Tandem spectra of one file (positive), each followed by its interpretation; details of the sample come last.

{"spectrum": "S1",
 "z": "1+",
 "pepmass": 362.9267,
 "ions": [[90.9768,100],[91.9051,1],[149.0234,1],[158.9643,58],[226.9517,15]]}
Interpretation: Reads as salt cluster ion (C5H5O10Na6+). Confidence 0.94. Elutes at 579 s.

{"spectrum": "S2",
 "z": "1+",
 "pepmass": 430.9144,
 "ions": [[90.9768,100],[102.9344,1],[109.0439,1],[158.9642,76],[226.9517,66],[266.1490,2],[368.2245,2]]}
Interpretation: Reads as salt cluster ion (C6H6O12Na7+). Confidence 0.84. Elutes at 581 s.

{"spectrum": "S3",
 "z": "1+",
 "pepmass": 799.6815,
 "ions": [[79.0545,8,"C6H7+"],[81.0702,29,"C6H9+"],[83.0858,21,"C6H11+"],[85.1014,13,"C6H13+"],[93.0700,11,"C7H9+"],[95.0857,39,"C7H11+"],[97.1013,10,"C7H13+"],[105.0701,8,"C8H9+"],[107.0858,10,"C8H11+"],[109.1014,22,"C8H13+"],[119.0857,13,"C9H11+"],[121.1014,8,"C9H13+"],[123.1168,11,"C9H15+"],[131.0856,8,"C10H11+"],[133.1010,8,"C10H13+"],[135.1170,7,"C10H15+"],[137.1328,6,"C10H17+"],[145.1015,7,"C11H13+"],[147.1172,7,"C11H15+"],[159.1173,7,"C12H15+"],[161.1331,7,"C12H17+"],[175.1482,9,"C13H19+"],[189.1640,6,"C14H21+"],[313.2737,19,"C19H37O3+"],[469.4041,15,"C32H53O2+"],[487.4165,10,"C32H55O3+"],[543.4413,48,"C35H59O4+"],[799.6823,100,"C51H91O6+ precursor"]]}
Interpretation: Tentative composition C51H91O6+. Elutes at 583 s.

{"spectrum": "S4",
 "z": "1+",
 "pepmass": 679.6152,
 "ions": [[81.0705,4,"C6H9+"],[97.1015,5,"C7H13+"],[109.1010,3],[130.0653,100,"C9H8N+"],[144.0818,3],[156.0813,9,"C11H10N+"],[170.0960,5,"C12H12N+"],[190.0077,3],[252.2688,4],[262.1316,3],[279.2700,4],[340.3010,4],[366.3158,87,"C26H40N+"],[383.3433,38,"C26H43N2+"],[402.4304,3],[402.9378,3],[552.9874,4],[661.6035,41,"C45H77N2O+ (loss of H2O)"],[679.6078,7,"C45H79N2O2+ precursor"]]}
Interpretation: Tentative composition C45H79N2O2+. Confidence 0.64. Elutes at 584 s.

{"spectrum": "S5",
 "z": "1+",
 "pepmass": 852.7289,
 "ions": [[79.0546,8,"C6H7+"],[81.0701,34,"C6H9+"],[83.0857,13,"C6H11+"],[85.1014,13,"C6H13+"],[93.0700,16,"C7H9+"],[95.0856,38,"C7H11+"],[97.1012,10,"C7H13+"],[105.0699,8,"C8H9+"],[107.0856,10,"C8H11+"],[109.1014,22,"C8H13+"],[119.0855,10,"C9H11+"],[121.1013,13,"C9H13+"],[123.1170,11,"C9H15+"],[131.0855,8,"C10H11+"],[133.1012,6,"C10H13+"],[135.1170,9,"C10H15+"],[145.1013,8,"C11H13+"],[147.1167,8,"C11H15+"],[149.1324,7,"C11H17+"],[159.1173,6,"C12H15+"],[161.1326,9,"C12H17+"],[175.1483,7,"C13H19+"],[189.1638,6,"C14H21+"],[313.2741,21,"C19H37O3+"],[469.4040,17],[487.4143,11],[543.4407,53],[799.6815,100,"C51H91O6+ (loss of 2 H2O + NH3)"]]}
Interpretation: Tentative composition C51H98NO8+. Elutes at 585 s.

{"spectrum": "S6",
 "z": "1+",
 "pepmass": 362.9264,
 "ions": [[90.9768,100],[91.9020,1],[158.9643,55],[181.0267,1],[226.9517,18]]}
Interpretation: Reads as inorganic or metal-containing ion. Confidence 0.80. Elutes at 585 s.

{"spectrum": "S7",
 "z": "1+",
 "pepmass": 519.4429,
 "ions": [[79.0545,6,"C6H7+"],[81.0701,66,"C6H9+"],[83.0859,12,"C6H11+"],[85.1015,17,"C6H13+"],[91.0544,10,"C7H7+"],[91.9026,7],[93.0701,8,"C7H9+"],[95.0856,83,"C7H11+"],[97.1010,9,"C7H13+"],[107.0855,7,"C8H11+"],[109.1015,41,"C8H13+"],[119.0859,15,"C9H11+"],[121.1014,10,"C9H13+"],[123.1171,20,"C9H15+"],[133.1016,12,"C10H13+"],[135.1164,6,"C10H15+"],[137.1323,8,"C10H17+"],[161.1332,8,"C12H17+"],[211.2062,11,"C14H27O+"],[217.1952,8,"C16H25+"],[285.2419,27,"C17H33O3+"],[381.1193,6],[507.7621,8],[519.4428,100,"C33H59O4+ precursor"]]}
Interpretation: Ion C33H59O4+, likely [M+H-H2O]+ of C33H60O5; structure open. Confidence 0.78. Elutes at 585 s.

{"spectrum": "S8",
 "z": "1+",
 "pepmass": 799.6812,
 "ions": [[79.0544,9,"C6H7+"],[81.0701,27,"C6H9+"],[83.0858,18,"C6H11+"],[85.1013,13,"C6H13+"],[93.0699,11,"C7H9+"],[95.0857,41,"C7H11+"],[97.1013,12,"C7H13+"],[105.0699,7,"C8H9+"],[107.0856,8,"C8H11+"],[109.1013,18,"C8H13+"],[119.0857,11,"C9H11+"],[121.1012,10,"C9H13+"],[123.1167,9,"C9H15+"],[135.1170,6,"C10H15+"],[145.1015,7,"C11H13+"],[147.1171,7,"C11H15+"],[159.1167,6,"C12H15+"],[161.1324,7,"C12H17+"],[173.1331,7,"C13H17+"],[175.1476,7,"C13H19+"],[189.1631,8,"C14H21+"],[313.2743,23,"C19H37O3+"],[357.3165,7,"C25H41O+"],[469.4049,15,"C32H53O2+"],[487.4170,9],[543.4411,53,"C35H59O4+"],[781.6700,6,"C51H89O5+ (loss of H2O)"],[799.6816,100,"C51H91O6+ precursor"]]}
Interpretation: Tentative composition C51H91O6+. Elutes at 588 s.

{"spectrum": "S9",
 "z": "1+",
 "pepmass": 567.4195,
 "ions": [[81.0702,8,"C6H9+"],[93.0702,11,"C7H9+"],[95.0856,15,"C7H11+"],[105.0701,15,"C8H9+"],[107.0853,15,"C8H11+"],[109.1013,9,"C8H13+"],[119.0857,27,"C9H11+"],[121.1013,16,"C9H13+"],[133.0649,100,"C9H9O+"],[133.1015,19,"C10H13+"],[135.1172,7,"C10H15+"],[139.1120,11,"C9H15O+"],[143.0858,9,"C11H11+"],[145.1011,23,"C11H13+"],[147.1172,11,"C11H15+"],[157.1017,11,"C12H13+"],[159.1170,11,"C12H15+"],[161.1324,7,"C12H17+"],[169.1016,9,"C13H13+"],[171.1165,9,"C13H15+"],[173.1325,9,"C13H17+"],[175.1483,9,"C13H19+"],[185.1323,14,"C14H17+"],[195.1170,7,"C15H15+"],[197.1325,10,"C15H17+"],[203.1434,51,"C14H19O+"],[209.1327,13,"C16H17+"],[226.9517,8]]}
Interpretation: Tentatively 4'-hydroxyechinenone, CC(C=CC=C(C)C=CC1=C(C)C(=O)CCC1(C)C)=CC=CC=C(C)C=CC=C(C)C=CC1=C(C)C(O)CCC1(C)C or a related isomer (C40H54O2, [M+H]+). Confidence 0.51. Elutes at 590 s.
Ranked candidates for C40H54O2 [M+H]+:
  3'-Hydroxyechinenone, CC(C=CC=C(C)C=CC1=C(C)CC(O)CC1(C)C)=CC=CC=C(C)C=CC=C(C)C=CC1=C(C)C(=O)CCC1(C)C 0.17
  4'-hydroxyechinenone, CC(C=CC=C(C)C=CC1=C(C)C(=O)CCC1(C)C)=CC=CC=C(C)C=CC=C(C)C=CC1=C(C)C(O)CCC1(C)C 0.10
  CC(C=CC=C(C)C=CC1=C(C)C(=O)CCC1(C)C)=CC=CC=C(C)C=CC=C(C)C=CC1=C(C)CCC(O)C1(C)C 0.04
  none of these 0.69

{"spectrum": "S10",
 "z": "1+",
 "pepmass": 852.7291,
 "ions": [[81.0701,24,"C6H9+"],[83.0857,17,"C6H11+"],[85.1014,12,"C6H13+"],[93.0700,10,"C7H9+"],[95.0856,34,"C7H11+"],[97.1013,9,"C7H13+"],[107.0856,8,"C8H11+"],[109.1014,19,"C8H13+"],[119.0858,10,"C9H11+"],[121.1012,9,"C9H13+"],[123.1170,11,"C9H15+"],[131.0860,7,"C10H11+"],[133.1011,6,"C10H13+"],[135.1169,10,"C10H15+"],[137.1330,6,"C10H17+"],[145.1014,6,"C11H13+"],[149.1326,7,"C11H17+"],[159.1167,6,"C12H15+"],[161.1325,7,"C12H17+"],[173.1327,6,"C13H17+"],[175.1485,5,"C13H19+"],[189.1646,6,"C14H21+"],[313.2743,29,"C19H37O3+"],[469.4048,14],[487.4145,9],[543.4412,52],[781.6729,7,"C51H89O5+ (loss of H9NO3)"],[799.6815,100,"C51H91O6+ (loss of 2 H2O + NH3)"]]}
Interpretation: Tentative composition C51H98NO8+. Elutes at 590 s.

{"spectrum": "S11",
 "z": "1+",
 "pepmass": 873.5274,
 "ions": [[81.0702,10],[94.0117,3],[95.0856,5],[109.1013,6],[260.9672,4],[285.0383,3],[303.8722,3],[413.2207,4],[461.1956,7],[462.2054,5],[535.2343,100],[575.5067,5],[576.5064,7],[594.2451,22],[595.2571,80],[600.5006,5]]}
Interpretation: Low-mass fragments fit 109.1013 C8H13+, 95.0856 C7H11+, 81.0702 C6H9+. Formula: undetermined. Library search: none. Elutes at 590 s.

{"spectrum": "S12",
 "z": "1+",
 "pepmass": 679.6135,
 "ions": [[81.0702,5,"C6H9+"],[91.9046,4],[95.0856,4,"C7H11+"],[109.1012,3],[130.0652,100,"C9H8N+"],[144.0818,2],[156.0812,9,"C11H10N+"],[157.8911,2],[159.0916,3],[169.0885,3],[170.0956,3],[264.0986,2],[340.3000,6,"C24H38N+"],[366.3159,78,"C26H40N+"],[383.3426,42,"C26H43N2+"],[442.1962,2],[661.6017,45,"C45H77N2O+ (loss of H2O)"],[679.6124,8,"C45H79N2O2+ precursor"]]}
Interpretation: Tentative composition C45H79N2O2+. Confidence 0.64. Elutes at 591 s.

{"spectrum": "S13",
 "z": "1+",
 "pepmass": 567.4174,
 "ions": [[91.9022,8],[93.0703,7,"C7H9+"],[95.0855,16,"C7H11+"],[105.0699,14,"C8H9+"],[107.0856,11,"C8H11+"],[116.9923,6],[119.0856,25,"C9H11+"],[121.1010,12,"C9H13+"],[133.0648,100,"C9H9O+"],[133.1012,22,"C10H13+"],[135.1166,6,"C10H15+"],[137.0973,6],[139.1116,9,"C9H15O+"],[145.1015,18,"C11H13+"],[147.1172,7,"C11H15+"],[157.1020,16,"C12H13+"],[159.1169,14,"C12H15+"],[171.1177,7,"C13H15+"],[173.7952,6],[175.1491,12,"C13H19+"],[185.1328,17,"C14H17+"],[195.1177,6,"C15H15+"],[197.1333,8,"C15H17+"],[203.1431,47,"C14H19O+"],[209.1327,12,"C16H17+"],[226.9519,8],[235.1487,8,"C18H19+"],[567.4207,18,"C40H55O2+ precursor"]]}
Interpretation: Tentatively 4'-hydroxyechinenone, CC(C=CC=C(C)C=CC1=C(C)C(=O)CCC1(C)C)=CC=CC=C(C)C=CC=C(C)C=CC1=C(C)C(O)CCC1(C)C or a related isomer (C40H54O2, [M+H]+). Confidence 0.50. Elutes at 591 s.
Ranked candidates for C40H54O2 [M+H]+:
  3'-Hydroxyechinenone, CC(C=CC=C(C)C=CC1=C(C)CC(O)CC1(C)C)=CC=CC=C(C)C=CC=C(C)C=CC1=C(C)C(=O)CCC1(C)C 0.17
  4'-hydroxyechinenone, CC(C=CC=C(C)C=CC1=C(C)C(=O)CCC1(C)C)=CC=CC=C(C)C=CC=C(C)C=CC1=C(C)C(O)CCC1(C)C 0.10
  CC(C=CC=C(C)C=CC1=C(C)C(=O)CCC1(C)C)=CC=CC=C(C)C=CC=C(C)C=CC1=C(C)CCC(O)C1(C)C 0.04
  none of these 0.69

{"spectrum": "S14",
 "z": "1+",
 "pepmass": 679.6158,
 "ions": [[81.0702,4],[91.9022,5],[91.9073,3],[95.0852,4,"C7H11+"],[97.1010,5,"C7H13+"],[130.0653,100,"C9H8N+"],[156.0812,8,"C11H10N+"],[174.0454,3],[258.9556,3],[279.2695,3],[296.2937,4],[340.2995,9,"C24H38N+"],[366.3162,76,"C26H40N+"],[383.3425,40,"C26H43N2+"],[547.6399,3],[661.6033,52,"C45H77N2O+ (loss of H2O)"],[679.6110,4,"C45H79N2O2+ precursor"]]}
Interpretation: Tentative composition C45H79N2O2+. Confidence 0.64. Elutes at 593 s.

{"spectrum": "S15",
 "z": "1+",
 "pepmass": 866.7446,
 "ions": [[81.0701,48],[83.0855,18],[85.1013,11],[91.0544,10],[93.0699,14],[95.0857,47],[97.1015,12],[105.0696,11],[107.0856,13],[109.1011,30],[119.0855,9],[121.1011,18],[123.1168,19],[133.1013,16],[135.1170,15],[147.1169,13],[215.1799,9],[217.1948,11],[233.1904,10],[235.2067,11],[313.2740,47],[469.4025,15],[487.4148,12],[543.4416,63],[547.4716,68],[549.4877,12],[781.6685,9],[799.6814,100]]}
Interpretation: Low-mass fragments fit 147.1169 C11H15+, 135.1170 C10H15+, 133.1013 C10H13+, 123.1168 C9H15+, 121.1011 C9H13+, 119.0855 C9H11+, 109.1011 C8H13+, 107.0856 C8H11+, 105.0696 C8H9+, 97.1015 C7H13+, 95.0857 C7H11+, 93.0699 C7H9+, 91.0544 C7H7+, 85.1013 C6H13+, 83.0855 C6H11+, 81.0701 C6H9+. Formula: undetermined. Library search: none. Elutes at 595 s.

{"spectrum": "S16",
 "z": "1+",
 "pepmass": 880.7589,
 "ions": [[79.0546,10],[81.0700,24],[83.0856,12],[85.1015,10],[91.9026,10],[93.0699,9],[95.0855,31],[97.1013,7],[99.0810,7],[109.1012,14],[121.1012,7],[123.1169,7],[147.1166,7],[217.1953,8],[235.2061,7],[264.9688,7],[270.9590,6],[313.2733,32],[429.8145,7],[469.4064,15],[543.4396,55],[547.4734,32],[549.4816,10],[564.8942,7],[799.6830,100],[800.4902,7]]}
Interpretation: Low-mass fragments fit 147.1166 C11H15+, 123.1169 C9H15+, 121.1012 C9H13+, 109.1012 C8H13+, 99.0810 C6H11O+, 97.1013 C7H13+, 95.0855 C7H11+, 93.0699 C7H9+, 85.1015 C6H13+, 83.0856 C6H11+, 81.0700 C6H9+, 79.0546 C6H7+. Formula: undetermined. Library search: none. Elutes at 595 s.

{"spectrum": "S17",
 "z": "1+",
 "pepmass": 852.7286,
 "ions": [[79.0545,7,"C6H7+"],[81.0701,28,"C6H9+"],[83.0857,16,"C6H11+"],[85.1014,12,"C6H13+"],[93.0700,10,"C7H9+"],[95.0856,35,"C7H11+"],[97.1013,11,"C7H13+"],[105.0701,6,"C8H9+"],[107.0856,8,"C8H11+"],[109.1013,19,"C8H13+"],[119.0856,8,"C9H11+"],[121.1013,10,"C9H13+"],[123.1168,10,"C9H15+"],[131.0856,6,"C10H11+"],[133.1012,8,"C10H13+"],[135.1169,8,"C10H15+"],[145.1013,6,"C11H13+"],[149.1325,6,"C11H17+"],[159.1170,7,"C12H15+"],[161.1327,7,"C12H17+"],[175.1484,8,"C13H19+"],[313.2738,29,"C19H37O3+"],[419.1456,6],[469.4037,17],[487.4151,10],[543.4409,55],[781.6715,7,"C51H89O5+ (loss of H9NO3)"],[799.6815,100,"C51H91O6+ (loss of 2 H2O + NH3)"]]}
Interpretation: Tentative composition C51H98NO8+. Elutes at 595 s.

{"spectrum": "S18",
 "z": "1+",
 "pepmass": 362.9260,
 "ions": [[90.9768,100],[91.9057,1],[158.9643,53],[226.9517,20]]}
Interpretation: Reads as inorganic or metal-containing ion. Confidence 0.80. Elutes at 598 s.

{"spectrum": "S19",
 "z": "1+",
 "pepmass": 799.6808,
 "ions": [[79.0544,8,"C6H7+"],[81.0701,32,"C6H9+"],[83.0857,18,"C6H11+"],[85.1013,17,"C6H13+"],[93.0700,11,"C7H9+"],[95.0856,45,"C7H11+"],[97.1013,11,"C7H13+"],[105.0700,7,"C8H9+"],[107.0857,9,"C8H11+"],[109.1013,24,"C8H13+"],[119.0857,10,"C9H11+"],[121.1013,10,"C9H13+"],[123.1170,10,"C9H15+"],[131.0855,7,"C10H11+"],[133.1013,9,"C10H13+"],[135.1169,9,"C10H15+"],[145.1013,7,"C11H13+"],[147.1170,7,"C11H15+"],[159.1169,7,"C12H15+"],[161.1326,7,"C12H17+"],[173.1328,7,"C13H17+"],[175.1482,9,"C13H19+"],[189.1635,7,"C14H21+"],[313.2741,28,"C19H37O3+"],[469.4044,18,"C32H53O2+"],[487.4151,11,"C32H55O3+"],[543.4409,55,"C35H59O4+"],[799.6815,100,"C51H91O6+ precursor"]]}
Interpretation: Tentative composition C51H91O6+. Elutes at 599 s.

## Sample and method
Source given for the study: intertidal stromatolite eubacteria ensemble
Mass spectrometer: Q Exactive
Preparation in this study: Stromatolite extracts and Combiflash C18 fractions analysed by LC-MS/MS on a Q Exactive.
Setting: intertidal pool
Dataset: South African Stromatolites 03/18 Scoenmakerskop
